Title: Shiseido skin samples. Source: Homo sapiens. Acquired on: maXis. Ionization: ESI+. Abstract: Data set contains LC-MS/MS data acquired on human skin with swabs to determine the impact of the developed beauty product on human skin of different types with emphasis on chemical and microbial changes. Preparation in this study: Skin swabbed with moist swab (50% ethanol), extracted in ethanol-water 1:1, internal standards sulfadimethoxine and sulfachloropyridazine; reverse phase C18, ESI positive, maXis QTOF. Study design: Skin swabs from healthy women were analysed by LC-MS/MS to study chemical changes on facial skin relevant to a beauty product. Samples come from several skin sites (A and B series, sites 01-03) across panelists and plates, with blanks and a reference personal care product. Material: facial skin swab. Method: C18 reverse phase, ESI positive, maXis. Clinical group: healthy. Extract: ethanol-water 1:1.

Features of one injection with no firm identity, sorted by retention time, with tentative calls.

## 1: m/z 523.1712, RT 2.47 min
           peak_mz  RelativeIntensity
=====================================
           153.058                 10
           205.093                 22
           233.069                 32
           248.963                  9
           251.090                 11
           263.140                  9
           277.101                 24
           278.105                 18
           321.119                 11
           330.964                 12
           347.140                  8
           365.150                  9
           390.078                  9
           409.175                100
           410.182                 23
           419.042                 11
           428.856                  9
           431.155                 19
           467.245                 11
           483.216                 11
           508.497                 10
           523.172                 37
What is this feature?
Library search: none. Tentative formulas, best first: C27H27N2O9+, score 0.29.

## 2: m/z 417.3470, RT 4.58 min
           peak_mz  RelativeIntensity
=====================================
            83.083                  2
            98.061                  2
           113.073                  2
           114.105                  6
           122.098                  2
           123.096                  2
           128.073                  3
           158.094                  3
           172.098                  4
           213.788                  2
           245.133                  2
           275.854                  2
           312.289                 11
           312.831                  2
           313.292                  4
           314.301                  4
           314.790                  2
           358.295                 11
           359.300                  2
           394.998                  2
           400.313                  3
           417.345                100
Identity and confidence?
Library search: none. Tentative formulas, best first: C26H45N2O2+, score 0.18. By mass alone: 122.098 C8H12N+.

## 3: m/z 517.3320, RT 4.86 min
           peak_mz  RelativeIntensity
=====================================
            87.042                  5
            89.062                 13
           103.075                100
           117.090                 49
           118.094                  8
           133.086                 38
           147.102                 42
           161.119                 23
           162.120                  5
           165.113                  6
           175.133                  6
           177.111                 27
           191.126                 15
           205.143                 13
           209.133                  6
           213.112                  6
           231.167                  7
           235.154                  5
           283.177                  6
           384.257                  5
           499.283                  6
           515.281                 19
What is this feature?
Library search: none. Tentative formulas, best first: C26H49N2O6S+, score 0.33. By mass alone: 89.062 C4H9O2+.

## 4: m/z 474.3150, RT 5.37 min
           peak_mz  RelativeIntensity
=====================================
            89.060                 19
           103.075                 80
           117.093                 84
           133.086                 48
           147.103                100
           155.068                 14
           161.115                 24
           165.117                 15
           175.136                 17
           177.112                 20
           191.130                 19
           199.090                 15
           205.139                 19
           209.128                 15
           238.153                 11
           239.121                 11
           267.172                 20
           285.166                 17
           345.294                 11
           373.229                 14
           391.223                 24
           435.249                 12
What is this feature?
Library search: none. No formula scored well. By mass alone: 117.093 C6H13O2+, 89.060 C4H9O2+. Possible markers: 89.060 (polyethylene glycol unit).

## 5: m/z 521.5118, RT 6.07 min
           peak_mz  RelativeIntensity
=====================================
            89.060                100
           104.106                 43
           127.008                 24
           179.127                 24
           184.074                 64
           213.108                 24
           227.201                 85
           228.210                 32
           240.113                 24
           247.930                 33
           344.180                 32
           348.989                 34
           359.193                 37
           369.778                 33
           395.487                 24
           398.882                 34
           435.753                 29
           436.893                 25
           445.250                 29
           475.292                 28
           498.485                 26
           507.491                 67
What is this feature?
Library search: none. No formula scored well. By mass alone: 104.106 C5H14NO+, 89.060 C4H9O2+. Possible markers: 104.106 (choline), 89.060 (polyethylene glycol unit).

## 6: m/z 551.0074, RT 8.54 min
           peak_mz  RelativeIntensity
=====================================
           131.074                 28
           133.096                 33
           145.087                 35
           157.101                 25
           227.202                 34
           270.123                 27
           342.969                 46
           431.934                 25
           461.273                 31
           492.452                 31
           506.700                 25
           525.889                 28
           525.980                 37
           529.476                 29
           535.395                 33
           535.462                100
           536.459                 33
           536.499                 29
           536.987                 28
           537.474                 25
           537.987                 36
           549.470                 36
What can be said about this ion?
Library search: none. No formula scored well. By mass alone: 133.096 C5H13N2O2+.

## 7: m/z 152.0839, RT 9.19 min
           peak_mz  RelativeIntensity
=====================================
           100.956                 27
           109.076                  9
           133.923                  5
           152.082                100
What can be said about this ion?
Best ion formula, uncertain: C7H10N3O+. This scan alone may not settle the call.
